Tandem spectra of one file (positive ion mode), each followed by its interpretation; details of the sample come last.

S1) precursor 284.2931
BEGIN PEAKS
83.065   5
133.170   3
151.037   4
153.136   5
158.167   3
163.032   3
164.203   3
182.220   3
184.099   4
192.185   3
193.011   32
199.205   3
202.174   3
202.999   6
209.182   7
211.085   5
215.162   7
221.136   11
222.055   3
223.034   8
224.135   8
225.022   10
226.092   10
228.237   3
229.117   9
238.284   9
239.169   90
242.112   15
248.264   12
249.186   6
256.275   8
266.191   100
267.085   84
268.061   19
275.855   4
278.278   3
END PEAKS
Best ion formula, uncertain: C18H38NO+. Much of the strong signal is not assigned to this ion. RT = 1523 s

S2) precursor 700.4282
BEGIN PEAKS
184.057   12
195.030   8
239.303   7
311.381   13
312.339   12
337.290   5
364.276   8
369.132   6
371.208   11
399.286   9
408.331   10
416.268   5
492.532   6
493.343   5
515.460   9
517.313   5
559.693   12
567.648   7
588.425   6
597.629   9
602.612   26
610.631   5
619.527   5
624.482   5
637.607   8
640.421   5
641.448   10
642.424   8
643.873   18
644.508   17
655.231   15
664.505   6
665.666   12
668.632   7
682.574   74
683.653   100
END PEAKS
Best ion formula, uncertain: C42H58N3O6+. Another ion of the same compound would help confirm this. Much of the strong signal is not assigned to this ion. RT = 1531 s

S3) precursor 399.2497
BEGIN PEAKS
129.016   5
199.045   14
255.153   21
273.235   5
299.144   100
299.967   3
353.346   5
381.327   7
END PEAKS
Ion formula C18H40O7P+; adduct and structure open. This scan alone may not settle the call. Much of the strong signal is not assigned to this ion. RT = 1542 s

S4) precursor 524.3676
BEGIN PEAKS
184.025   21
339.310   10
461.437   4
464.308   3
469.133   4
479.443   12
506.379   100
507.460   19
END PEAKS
Best ion formula, uncertain: C26H55NO7P+. This scan alone may not settle the call. Much of the strong signal is not assigned to this ion. RT = 1548 s

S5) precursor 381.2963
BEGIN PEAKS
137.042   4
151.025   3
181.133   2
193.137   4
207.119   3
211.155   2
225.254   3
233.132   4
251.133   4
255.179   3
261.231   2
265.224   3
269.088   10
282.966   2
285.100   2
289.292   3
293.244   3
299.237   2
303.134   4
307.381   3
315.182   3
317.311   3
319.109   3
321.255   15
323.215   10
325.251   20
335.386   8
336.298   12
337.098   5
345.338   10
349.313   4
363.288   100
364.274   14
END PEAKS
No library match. Tentative formulas, best first: C23H41O4+ (24% of fragment height). RT = 1569 s

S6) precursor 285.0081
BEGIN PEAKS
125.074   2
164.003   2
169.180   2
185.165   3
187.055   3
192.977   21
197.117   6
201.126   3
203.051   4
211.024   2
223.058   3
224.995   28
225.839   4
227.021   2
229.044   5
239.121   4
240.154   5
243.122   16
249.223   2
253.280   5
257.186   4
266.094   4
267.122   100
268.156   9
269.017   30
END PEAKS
Reads as inorganic or metal-containing ion. This scan alone may not settle the call. Confidence 0.78. RT = 1599 s

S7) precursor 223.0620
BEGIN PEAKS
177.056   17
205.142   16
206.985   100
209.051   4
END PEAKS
Reads as siloxane background ion. This scan alone may not settle the call. Confidence 0.93. RT = 1600 s

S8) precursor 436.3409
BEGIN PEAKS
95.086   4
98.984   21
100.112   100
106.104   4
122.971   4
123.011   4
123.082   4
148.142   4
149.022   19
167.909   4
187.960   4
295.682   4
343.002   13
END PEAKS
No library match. Tentative formulas, best first: C26H46NO4+ (35% of fragment height). Low-mass fragments fit 100.112 C6H14N+. RT = 1606 s

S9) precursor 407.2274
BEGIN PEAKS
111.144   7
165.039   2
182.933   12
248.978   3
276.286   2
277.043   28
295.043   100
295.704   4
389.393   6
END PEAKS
Ion formula C20H39O4S2+; adduct and structure open. This scan alone may not settle the call. Much of the strong signal is not assigned to this ion. RT = 1614 s

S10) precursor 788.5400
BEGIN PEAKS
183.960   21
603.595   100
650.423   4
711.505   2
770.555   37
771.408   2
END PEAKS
Best ion formula, uncertain: C42H79NO10P+. This scan alone may not settle the call. RT = 1618 s

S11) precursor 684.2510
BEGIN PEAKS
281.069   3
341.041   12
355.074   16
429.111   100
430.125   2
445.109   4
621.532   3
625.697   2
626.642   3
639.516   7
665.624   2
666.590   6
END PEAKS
Reads as siloxane background ion. This scan alone may not settle the call. Confidence 0.93. RT = 1620 s

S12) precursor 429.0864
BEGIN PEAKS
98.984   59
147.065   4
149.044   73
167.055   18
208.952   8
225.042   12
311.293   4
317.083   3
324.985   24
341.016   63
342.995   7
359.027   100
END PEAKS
Reads as siloxane background ion. Confidence 0.95. RT = 1620 s

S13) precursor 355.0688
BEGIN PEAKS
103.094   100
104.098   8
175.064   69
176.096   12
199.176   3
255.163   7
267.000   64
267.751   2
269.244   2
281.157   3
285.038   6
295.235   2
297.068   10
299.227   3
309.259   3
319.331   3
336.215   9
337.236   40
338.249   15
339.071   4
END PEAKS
Reads as siloxane background ion. This scan alone may not settle the call. Confidence 0.93. RT = 1625 s

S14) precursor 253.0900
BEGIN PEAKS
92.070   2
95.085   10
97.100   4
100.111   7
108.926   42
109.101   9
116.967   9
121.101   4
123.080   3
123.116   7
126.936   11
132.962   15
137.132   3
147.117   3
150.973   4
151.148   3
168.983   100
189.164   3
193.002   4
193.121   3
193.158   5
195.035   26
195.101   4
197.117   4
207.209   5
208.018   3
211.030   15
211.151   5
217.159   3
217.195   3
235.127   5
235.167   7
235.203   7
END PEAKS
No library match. Formula: undetermined. Low-mass fragments fit 123.116 C9H15+, 109.101 C8H13+, 95.085 C7H11+. RT = 1635 s

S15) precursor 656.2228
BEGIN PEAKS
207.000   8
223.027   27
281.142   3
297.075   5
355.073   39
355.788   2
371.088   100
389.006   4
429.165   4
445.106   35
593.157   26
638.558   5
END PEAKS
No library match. Tentative formulas, best first: C32H38N3O10S+ (80% of fragment height). RT = 1642 s

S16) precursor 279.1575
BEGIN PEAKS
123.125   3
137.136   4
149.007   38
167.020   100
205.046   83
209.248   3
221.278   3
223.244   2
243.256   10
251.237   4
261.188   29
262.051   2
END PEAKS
Ion formula C16H23O4+; adduct and structure open. This scan alone may not settle the call. Much of the strong signal is not assigned to this ion. RT = 1662 s

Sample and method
Sample origin: Mus musculus
Acquired on: LTQ Orbitrap Velos
Material: lung
Method: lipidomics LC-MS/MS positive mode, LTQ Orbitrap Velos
Time: 2 days
Data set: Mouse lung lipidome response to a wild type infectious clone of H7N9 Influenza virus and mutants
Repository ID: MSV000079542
